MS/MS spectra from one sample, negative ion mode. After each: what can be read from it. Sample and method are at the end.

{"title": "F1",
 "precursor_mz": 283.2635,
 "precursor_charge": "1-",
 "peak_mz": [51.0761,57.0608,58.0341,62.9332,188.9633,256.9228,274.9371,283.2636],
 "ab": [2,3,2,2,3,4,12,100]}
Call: Tentative composition C18H35O2-. RT 1098 s. Collision energy 35.

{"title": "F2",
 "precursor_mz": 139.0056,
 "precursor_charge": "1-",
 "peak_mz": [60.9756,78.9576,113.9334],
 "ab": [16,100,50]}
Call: Reads as inorganic or metal-containing ion. A better scan would help confirm this. RT 919 s. Collision energy 35.

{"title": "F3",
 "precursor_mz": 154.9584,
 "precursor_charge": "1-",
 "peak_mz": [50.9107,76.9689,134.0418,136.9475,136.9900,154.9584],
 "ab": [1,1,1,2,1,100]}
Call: Reads as inorganic or metal-containing ion. RT 976 s. Collision energy 35.

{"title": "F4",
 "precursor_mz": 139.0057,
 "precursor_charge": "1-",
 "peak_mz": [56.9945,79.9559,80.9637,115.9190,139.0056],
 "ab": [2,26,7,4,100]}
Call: Reads as inorganic or metal-containing ion. RT 1022 s. Collision energy 35.

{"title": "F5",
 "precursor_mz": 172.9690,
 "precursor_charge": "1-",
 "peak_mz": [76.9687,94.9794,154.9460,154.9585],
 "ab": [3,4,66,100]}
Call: Reads as inorganic or metal-containing ion. RT 1095 s. Collision energy 35.

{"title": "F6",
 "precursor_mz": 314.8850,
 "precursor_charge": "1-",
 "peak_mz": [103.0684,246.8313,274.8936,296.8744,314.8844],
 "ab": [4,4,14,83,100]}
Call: Reads as inorganic or metal-containing ion. RT 1012 s. Collision energy 35.

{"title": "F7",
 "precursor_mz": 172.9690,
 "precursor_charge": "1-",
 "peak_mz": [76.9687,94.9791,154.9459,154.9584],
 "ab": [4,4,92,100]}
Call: Reads as inorganic or metal-containing ion. The spectrum may be mixed. RT 1042 s. Collision energy 35.

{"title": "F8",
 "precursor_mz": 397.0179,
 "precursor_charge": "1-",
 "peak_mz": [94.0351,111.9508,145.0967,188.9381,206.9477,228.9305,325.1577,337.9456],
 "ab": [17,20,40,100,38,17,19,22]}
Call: Reads as inorganic or metal-containing ion. RT 790 s. Collision energy 40.

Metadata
Organism: Mus musculus
Acquired on: Thermo Q Exactive Orbitrap
Study design: Atlas of fetal mouse metabolism during mid-to-late gestation in normal and diabetic (Akita) pregnancy using 13C-glucose infusion. Fetal tissues were harvested at several embryonic days and infusion time points. This dataset covers placenta samples from wild type and Akita dams.
Preparation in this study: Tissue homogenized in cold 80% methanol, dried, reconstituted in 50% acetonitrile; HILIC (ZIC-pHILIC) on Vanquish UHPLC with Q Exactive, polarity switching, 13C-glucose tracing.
This injection: genotype: wild type; material: placenta; method: HILIC, polarity switching, 13C-glucose tracing; chromatography: HILIC; SeQuant ZIC-HILIC (150 x 2.1mm,5um)
Dataset: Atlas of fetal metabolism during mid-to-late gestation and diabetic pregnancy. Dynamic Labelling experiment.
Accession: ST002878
